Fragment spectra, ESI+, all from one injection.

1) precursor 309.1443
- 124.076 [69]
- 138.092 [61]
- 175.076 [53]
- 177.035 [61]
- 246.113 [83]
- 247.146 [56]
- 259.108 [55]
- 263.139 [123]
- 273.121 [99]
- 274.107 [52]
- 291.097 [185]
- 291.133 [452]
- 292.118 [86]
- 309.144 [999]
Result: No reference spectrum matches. No confident formula. Small ions: 138.092 C8H12NO+, 124.076 C7H10NO+. Retention 2.9 min.

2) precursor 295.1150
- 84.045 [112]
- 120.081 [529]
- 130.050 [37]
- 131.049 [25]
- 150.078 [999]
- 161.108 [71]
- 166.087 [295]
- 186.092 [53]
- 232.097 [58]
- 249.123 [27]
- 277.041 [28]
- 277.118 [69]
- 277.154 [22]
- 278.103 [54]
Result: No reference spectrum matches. No confident formula. Small ions: 161.108 C10H13N2+, 120.081 C8H10N+, 84.045 C4H6NO+. Often a marker: 120.081 (phenylalanine immonium); isomers are possible. Retention 3.0 min.

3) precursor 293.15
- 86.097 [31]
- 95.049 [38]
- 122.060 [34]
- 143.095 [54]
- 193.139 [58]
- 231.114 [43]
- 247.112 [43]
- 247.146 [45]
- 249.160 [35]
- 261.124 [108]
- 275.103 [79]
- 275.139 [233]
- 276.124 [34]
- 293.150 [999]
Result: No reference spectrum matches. No confident formula. Small ions: 95.049 C6H7O+, 86.097 C5H12N+. Retention 3.0 min.

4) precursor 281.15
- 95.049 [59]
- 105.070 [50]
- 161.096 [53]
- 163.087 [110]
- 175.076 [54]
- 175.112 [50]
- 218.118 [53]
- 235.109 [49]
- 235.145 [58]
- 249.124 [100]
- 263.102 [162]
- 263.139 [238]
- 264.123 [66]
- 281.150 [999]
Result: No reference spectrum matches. No confident formula. Small ions: 105.070 C8H9+. Retention 3.0 min.

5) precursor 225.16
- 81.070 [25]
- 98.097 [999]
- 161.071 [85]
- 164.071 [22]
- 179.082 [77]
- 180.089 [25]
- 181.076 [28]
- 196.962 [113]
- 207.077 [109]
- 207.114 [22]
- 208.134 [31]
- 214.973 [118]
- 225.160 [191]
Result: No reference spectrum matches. No confident formula. Small ions: 98.097 C6H12N+. Retention 3.0 min.

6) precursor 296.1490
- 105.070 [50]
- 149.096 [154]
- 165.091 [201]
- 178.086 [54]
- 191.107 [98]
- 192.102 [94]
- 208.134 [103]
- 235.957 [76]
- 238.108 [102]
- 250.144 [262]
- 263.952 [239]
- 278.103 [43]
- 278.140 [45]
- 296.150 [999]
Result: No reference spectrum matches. No confident formula. Small ions: 149.096 C10H13O+, 105.070 C8H9+. Retention 3.0 min.

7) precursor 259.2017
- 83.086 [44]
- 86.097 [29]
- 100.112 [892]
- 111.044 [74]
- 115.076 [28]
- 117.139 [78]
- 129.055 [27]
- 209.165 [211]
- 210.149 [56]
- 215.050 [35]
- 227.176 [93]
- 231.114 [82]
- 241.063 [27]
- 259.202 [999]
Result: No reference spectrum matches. No confident formula. Small ions: 117.139 C6H17N2+, 100.112 C6H14N+. Retention 3.1 min.

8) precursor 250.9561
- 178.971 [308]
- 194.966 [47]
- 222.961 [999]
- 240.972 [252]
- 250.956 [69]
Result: Reads as inorganic or metal-containing ion. Confidence 0.80. Retention 3.1 min.

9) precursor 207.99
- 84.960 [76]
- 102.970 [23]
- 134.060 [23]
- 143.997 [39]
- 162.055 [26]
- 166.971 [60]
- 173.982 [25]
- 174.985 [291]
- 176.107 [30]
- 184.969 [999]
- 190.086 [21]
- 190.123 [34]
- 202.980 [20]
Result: Reads as inorganic or metal-containing ion. Confidence 0.80. Retention 3.1 min.

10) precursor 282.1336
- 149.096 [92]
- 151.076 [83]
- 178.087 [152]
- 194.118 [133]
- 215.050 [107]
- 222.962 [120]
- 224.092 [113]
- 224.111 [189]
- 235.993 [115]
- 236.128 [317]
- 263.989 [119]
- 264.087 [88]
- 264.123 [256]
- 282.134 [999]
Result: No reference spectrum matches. No confident formula. Retention 3.1 min.

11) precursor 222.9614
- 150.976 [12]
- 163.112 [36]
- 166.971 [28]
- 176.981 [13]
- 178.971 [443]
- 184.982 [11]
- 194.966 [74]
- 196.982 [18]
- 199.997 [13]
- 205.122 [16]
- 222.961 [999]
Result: Reads as inorganic or metal-containing ion. Confidence 0.80. Retention 3.2 min.

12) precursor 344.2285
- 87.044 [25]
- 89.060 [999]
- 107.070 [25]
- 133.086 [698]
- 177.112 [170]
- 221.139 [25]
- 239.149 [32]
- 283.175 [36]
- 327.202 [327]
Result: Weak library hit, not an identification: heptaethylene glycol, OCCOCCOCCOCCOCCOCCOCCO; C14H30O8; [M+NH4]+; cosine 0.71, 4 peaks. No confident formula. Small ions: 89.060 C4H9O2+. Often a marker: 89.060 (polyethylene glycol unit); isomers are possible. Retention 3.2 min.

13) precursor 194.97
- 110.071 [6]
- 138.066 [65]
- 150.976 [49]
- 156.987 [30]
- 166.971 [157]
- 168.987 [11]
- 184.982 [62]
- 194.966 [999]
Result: Reads as inorganic or metal-containing ion. Confidence 0.80. Retention 3.2 min.

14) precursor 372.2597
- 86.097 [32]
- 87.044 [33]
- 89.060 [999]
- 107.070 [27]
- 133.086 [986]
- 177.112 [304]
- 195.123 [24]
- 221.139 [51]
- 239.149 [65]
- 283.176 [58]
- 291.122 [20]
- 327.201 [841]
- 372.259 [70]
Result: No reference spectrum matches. No confident formula. Small ions: 89.060 C4H9O2+. Often a marker: 89.060 (polyethylene glycol unit); isomers are possible. Retention 3.2 min.

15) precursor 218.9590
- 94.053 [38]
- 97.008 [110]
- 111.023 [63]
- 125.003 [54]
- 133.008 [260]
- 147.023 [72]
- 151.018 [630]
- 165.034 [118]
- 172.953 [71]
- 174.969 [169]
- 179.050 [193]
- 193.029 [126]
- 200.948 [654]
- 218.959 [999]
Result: Ion formula probably C6H6BrN2O2+. The selected precursor is its M+2 isotope peak. Retention 3.2 min.

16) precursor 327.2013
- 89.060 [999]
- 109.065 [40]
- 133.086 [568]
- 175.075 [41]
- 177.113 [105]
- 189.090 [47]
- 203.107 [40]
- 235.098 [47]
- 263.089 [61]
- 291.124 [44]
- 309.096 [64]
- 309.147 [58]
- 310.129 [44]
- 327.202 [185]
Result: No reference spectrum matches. No confident formula. Small ions: 89.060 C4H9O2+. Often a marker: 89.060 (polyethylene glycol unit); isomers are possible. Retention 3.2 min.

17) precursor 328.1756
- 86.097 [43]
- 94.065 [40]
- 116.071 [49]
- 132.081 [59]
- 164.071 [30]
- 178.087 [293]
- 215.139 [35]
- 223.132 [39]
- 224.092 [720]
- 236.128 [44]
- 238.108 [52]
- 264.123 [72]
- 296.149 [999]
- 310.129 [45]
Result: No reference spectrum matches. No confident formula. Small ions: 132.081 C9H10N+. Retention 3.2 min.

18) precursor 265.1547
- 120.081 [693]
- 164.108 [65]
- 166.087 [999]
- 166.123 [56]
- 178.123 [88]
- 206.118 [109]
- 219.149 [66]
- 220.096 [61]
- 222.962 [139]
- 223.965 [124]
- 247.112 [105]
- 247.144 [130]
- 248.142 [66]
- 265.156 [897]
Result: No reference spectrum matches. No confident formula. Small ions: 166.123 C10H16NO+, 164.108 C10H14NO+, 120.081 C8H10N+. Often a marker: 120.081 (phenylalanine immonium); isomers are possible. Retention 3.3 min.

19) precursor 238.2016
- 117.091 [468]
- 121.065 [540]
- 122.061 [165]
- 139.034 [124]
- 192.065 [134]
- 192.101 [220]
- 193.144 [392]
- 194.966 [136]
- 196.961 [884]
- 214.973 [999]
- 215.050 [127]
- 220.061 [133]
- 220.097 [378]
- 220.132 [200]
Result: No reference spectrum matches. No confident formula. Retention 3.3 min.

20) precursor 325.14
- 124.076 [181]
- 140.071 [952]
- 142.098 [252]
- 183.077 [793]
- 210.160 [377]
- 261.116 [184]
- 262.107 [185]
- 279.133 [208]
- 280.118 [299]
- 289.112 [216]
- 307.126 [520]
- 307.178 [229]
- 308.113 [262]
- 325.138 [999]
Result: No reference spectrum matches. No confident formula. Retention 3.4 min.

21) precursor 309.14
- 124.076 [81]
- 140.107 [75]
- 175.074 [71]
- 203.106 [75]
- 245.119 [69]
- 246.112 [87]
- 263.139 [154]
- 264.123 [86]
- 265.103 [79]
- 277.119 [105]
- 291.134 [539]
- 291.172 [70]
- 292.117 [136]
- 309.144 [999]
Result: Reads as calcium adduct ion (CaC10H27N3O3S+). Confidence 0.53. Retention 3.4 min.

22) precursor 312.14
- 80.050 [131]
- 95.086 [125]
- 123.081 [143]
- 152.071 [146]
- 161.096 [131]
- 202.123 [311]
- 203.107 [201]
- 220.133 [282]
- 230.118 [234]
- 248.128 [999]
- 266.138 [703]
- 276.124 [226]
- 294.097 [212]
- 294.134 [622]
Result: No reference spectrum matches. No confident formula. Small ions: 152.071 C8H10NO2+, 123.081 C8H11O+, 95.086 C7H11+, 80.050 C5H6N+. Retention 3.4 min.

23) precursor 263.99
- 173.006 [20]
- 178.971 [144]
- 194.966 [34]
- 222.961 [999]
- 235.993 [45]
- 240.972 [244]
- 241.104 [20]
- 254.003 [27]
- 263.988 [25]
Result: Reads as inorganic or metal-containing ion. Confidence 0.80. Retention 3.4 min.

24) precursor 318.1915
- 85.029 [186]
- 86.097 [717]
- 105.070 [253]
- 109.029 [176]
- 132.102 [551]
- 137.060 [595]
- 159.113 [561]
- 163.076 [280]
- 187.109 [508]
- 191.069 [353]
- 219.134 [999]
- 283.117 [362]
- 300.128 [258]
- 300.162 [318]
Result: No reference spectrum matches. No confident formula. Small ions: 109.029 C6H5O2+, 105.070 C8H9+, 86.097 C5H12N+, 85.029 C4H5O2+. Often a marker: 86.097 (leucine or isoleucine immonium); isomers are possible. Retention 3.5 min.

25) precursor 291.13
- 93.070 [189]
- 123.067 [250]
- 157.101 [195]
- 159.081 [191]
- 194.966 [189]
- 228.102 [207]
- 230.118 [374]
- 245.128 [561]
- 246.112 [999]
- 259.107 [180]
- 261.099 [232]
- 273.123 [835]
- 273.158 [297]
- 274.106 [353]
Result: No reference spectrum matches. No confident formula. Small ions: 93.070 C7H9+. Retention 3.5 min.

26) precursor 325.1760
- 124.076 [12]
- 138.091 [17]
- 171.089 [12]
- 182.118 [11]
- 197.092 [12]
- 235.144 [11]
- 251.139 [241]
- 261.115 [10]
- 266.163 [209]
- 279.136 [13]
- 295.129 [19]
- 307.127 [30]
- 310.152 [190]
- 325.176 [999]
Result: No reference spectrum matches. No confident formula. Retention 3.5 min.

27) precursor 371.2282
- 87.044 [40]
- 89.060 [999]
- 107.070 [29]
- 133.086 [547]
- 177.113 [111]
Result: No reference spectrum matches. No confident formula. Small ions: 89.060 C4H9O2+. Often a marker: 89.060 (polyethylene glycol unit); isomers are possible. Retention 3.5 min.

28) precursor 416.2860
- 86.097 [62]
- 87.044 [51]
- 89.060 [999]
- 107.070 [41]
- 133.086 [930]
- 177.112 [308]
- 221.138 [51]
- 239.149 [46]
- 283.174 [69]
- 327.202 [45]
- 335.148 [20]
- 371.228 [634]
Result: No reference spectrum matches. No confident formula. Small ions: 89.060 C4H9O2+, 87.044 C4H7O2+, 86.097 C5H12N+. Often a marker: 89.060 (polyethylene glycol unit); isomers are possible. Retention 3.5 min.

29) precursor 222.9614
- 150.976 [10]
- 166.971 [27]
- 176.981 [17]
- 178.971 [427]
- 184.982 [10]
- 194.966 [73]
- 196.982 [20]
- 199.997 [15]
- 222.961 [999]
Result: Reads as inorganic or metal-containing ion. Confidence 0.80. Retention 3.6 min.

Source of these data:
Organism listed for the study: Pseudonitzschia
Mass spectrometer: Q-Exactive
Study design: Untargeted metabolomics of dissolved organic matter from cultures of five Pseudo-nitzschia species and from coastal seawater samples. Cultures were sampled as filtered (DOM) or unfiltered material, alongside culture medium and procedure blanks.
Sample: material: coastal seawater dissolved organic matter; setting: coastal seawater site; extract: unfiltered
Dataset: Pseudonitzschia Metabolomes
